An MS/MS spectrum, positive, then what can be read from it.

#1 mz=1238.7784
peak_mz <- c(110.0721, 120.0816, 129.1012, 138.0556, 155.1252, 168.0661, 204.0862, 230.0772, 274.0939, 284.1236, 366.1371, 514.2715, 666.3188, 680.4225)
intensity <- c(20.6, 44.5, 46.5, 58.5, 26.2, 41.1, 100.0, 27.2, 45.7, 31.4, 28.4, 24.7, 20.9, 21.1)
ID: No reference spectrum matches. No confident formula. Small ions: 138.0556 C7H8NO2+, 120.0816 C8H10N+. Eluted at 7.8 min.

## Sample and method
Organism: Homo sapiens
Instrument: maXis
Preparation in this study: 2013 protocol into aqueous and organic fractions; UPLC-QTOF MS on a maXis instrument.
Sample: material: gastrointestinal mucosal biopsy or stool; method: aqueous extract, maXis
Title: Human dataset
Accession: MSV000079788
